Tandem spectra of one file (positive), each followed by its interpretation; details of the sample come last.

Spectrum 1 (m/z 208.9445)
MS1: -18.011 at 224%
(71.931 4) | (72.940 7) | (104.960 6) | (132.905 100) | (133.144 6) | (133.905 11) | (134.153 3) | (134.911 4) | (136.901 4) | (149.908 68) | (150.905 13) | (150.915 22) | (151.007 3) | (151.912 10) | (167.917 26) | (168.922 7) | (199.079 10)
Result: Likely inorganic or metal-containing ion. RT = 0.1 min Energy setting: 15.

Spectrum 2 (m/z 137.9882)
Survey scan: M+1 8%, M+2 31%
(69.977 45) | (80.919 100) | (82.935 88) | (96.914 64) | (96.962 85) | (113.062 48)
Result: Likely inorganic or metal-containing ion. This scan alone may not settle the call. RT = 0.1 min Energy setting: 15.

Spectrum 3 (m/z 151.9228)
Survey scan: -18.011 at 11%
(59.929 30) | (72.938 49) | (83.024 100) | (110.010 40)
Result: Likely inorganic or metal-containing ion. This scan alone may not settle the call. RT = 0.1 min Energy setting: 15.

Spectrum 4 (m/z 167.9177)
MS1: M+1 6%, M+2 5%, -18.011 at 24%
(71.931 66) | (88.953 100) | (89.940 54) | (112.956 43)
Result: Likely inorganic or metal-containing ion. RT = 0.1 min Energy setting: 15.

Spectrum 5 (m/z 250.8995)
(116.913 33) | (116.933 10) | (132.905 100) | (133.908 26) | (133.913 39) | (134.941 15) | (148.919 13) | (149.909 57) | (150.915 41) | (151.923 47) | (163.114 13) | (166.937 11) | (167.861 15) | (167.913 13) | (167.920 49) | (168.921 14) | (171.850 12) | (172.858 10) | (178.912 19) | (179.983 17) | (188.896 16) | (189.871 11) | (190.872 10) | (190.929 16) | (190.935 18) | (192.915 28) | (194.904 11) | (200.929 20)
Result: Likely inorganic or metal-containing ion. This scan alone may not settle the call. RT = 0.3 min Energy setting: 15.

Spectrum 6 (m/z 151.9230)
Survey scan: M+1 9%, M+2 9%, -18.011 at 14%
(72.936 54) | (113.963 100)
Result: Likely inorganic or metal-containing ion. This scan alone may not settle the call. RT = 0.3 min Energy setting: 15.

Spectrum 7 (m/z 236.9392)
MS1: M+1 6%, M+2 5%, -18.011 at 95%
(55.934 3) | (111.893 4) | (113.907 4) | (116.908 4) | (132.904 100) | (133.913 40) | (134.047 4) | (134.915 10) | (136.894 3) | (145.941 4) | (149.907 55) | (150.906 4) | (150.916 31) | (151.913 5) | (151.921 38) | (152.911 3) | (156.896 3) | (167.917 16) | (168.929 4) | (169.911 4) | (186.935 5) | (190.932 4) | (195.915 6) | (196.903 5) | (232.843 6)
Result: Likely inorganic or metal-containing ion. RT = 0.3 min Energy setting: 15.

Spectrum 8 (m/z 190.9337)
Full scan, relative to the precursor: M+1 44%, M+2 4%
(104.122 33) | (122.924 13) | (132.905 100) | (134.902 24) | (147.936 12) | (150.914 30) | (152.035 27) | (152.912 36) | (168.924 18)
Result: Likely inorganic or metal-containing ion. This scan alone may not settle the call. RT = 0.3 min Energy setting: 15.

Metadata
Instrument: Waters SYNAPT G2-S
